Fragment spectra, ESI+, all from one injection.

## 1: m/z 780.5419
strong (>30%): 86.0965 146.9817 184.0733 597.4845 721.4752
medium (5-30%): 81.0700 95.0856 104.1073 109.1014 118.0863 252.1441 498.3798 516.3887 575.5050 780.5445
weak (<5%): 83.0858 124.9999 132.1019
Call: Small ions: 118.0863 C5H12NO2+, 109.1014 C8H13+, 104.1073 C5H14NO+, 95.0856 C7H11+, 86.0965 C5H12N+, 81.0700 C6H9+. Possible markers: 104.1073 (choline). Observed at 8.7 min.

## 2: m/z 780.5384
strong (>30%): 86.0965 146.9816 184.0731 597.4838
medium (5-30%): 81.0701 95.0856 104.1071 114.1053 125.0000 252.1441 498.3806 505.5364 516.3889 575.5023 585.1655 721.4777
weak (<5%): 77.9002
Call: Small ions: 104.1071 C5H14NO+, 95.0856 C7H11+, 86.0965 C5H12N+, 81.0701 C6H9+. Possible markers: 104.1071 (choline). Observed at 8.7 min.

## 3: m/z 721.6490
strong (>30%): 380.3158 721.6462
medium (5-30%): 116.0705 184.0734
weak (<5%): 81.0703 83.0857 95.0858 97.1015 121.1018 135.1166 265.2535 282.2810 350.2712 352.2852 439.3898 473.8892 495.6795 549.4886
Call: Small ions: 121.1018 C9H13+, 116.0705 C5H10NO2+, 97.1015 C7H13+, 95.0858 C7H11+, 83.0857 C6H11+. Observed at 8.8 min.

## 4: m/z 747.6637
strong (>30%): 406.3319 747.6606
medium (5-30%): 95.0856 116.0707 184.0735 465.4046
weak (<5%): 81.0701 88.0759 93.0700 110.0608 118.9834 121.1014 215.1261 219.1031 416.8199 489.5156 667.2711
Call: Ranked ion formulas (unconfirmed): C46H87N2O5+ 0.10. Small ions: 116.0707 C5H10NO2+, 95.0856 C7H11+, 93.0700 C7H9+, 88.0759 C4H10NO+, 81.0701 C6H9+. Observed at 8.8 min.

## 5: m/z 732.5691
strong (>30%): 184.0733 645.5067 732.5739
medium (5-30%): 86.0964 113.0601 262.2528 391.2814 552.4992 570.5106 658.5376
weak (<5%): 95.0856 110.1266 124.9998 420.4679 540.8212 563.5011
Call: Small ions: 113.0601 C6H9O2+, 86.0964 C5H12N+. Observed at 8.8 min.

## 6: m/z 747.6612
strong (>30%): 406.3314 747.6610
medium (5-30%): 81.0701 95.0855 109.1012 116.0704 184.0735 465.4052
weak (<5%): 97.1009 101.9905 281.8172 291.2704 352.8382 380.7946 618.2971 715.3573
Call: Ranked ion formulas (unconfirmed): C46H87N2O5+ 0.76. If C46H87N2O5+: fragment formulas: 465.4052 C28H53N2O3+, 406.3314 C25H44NO3+, 116.0704 C5H10NO2+, 109.1012 C8H13+, 97.1009 C7H13+, 95.0855 C7H11+, 81.0701 C6H9+. Observed at 8.8 min.

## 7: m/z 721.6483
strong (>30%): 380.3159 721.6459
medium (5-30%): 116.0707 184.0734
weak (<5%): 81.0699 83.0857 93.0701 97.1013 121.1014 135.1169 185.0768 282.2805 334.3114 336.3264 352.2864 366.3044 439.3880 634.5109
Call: Small ions: 135.1169 C10H15+, 121.1014 C9H13+, 116.0707 C5H10NO2+, 97.1013 C7H13+, 93.0701 C7H9+, 83.0857 C6H11+, 81.0699 C6H9+. Observed at 8.9 min.

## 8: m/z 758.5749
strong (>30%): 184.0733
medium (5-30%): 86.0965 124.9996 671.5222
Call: Ranked ion formulas (unconfirmed): C40H81NNaO10+ 0.22. Small ions: 86.0965 C5H12N+. Observed at 8.9 min.

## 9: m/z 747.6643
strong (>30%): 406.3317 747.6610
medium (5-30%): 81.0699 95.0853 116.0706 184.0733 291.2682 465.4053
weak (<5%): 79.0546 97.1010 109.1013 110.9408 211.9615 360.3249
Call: Small ions: 116.0706 C5H10NO2+, 109.1013 C8H13+, 97.1010 C7H13+, 95.0853 C7H11+, 81.0699 C6H9+. Observed at 8.9 min.

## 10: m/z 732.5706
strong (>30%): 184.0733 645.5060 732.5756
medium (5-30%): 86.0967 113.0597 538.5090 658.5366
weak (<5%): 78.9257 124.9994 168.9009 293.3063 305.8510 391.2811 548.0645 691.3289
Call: Small ions: 113.0597 C6H9O2+, 86.0967 C5H12N+. Observed at 8.9 min.

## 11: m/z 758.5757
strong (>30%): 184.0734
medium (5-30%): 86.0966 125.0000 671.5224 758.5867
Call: Ranked ion formulas (unconfirmed): C40H81NNaO10+ 0.29. Small ions: 86.0966 C5H12N+. Observed at 9.0 min.

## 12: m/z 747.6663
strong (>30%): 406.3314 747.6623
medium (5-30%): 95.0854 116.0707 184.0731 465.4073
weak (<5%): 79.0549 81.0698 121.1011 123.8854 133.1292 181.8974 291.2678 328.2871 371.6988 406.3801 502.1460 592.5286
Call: Small ions: 121.1011 C9H13+, 116.0707 C5H10NO2+, 95.0854 C7H11+, 81.0698 C6H9+, 79.0549 C6H7+. Observed at 9.0 min.

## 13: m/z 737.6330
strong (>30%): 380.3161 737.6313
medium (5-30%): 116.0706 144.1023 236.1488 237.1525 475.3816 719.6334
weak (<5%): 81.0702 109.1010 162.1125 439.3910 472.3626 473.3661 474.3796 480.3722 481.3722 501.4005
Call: Small ions: 162.1125 C7H16NO3+, 144.1023 C7H14NO2+, 116.0706 C5H10NO2+, 109.1010 C8H13+, 81.0702 C6H9+. Observed at 9.0 min.

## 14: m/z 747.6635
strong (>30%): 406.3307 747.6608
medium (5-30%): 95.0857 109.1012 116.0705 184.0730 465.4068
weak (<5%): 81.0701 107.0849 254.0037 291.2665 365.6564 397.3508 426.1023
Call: Small ions: 116.0705 C5H10NO2+, 109.1012 C8H13+, 107.0849 C8H11+, 95.0857 C7H11+, 81.0701 C6H9+. Observed at 9.0 min.

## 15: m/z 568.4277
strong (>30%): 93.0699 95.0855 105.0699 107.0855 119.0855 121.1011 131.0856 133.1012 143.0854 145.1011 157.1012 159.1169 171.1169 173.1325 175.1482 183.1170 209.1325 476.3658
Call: Ranked ion formulas (unconfirmed): C36H59NO2P+ 0.15. Small ions: 173.1325 C13H17+, 171.1169 C13H15+, 159.1169 C12H15+, 157.1012 C12H13+, 145.1011 C11H13+, 143.0854 C11H11+, 133.1012 C10H13+, 131.0856 C10H11+, 121.1011 C9H13+, 119.0855 C9H11+, 107.0855 C8H11+, 105.0699 C8H9+, 95.0855 C7H11+, 93.0699 C7H9+. Observed at 9.0 min.

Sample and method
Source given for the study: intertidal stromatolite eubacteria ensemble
Mass spectrometer: Q Exactive
Preparation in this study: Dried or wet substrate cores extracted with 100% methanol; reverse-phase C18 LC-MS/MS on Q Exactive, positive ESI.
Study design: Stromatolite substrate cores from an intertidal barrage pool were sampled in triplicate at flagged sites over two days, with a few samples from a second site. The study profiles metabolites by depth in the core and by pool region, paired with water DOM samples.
Extract: methanol (100%)
Setting: Inflow of pool
Material: stromatolite substrate core
Core depth: top
Method: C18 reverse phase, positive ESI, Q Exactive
Time: day 2
Project: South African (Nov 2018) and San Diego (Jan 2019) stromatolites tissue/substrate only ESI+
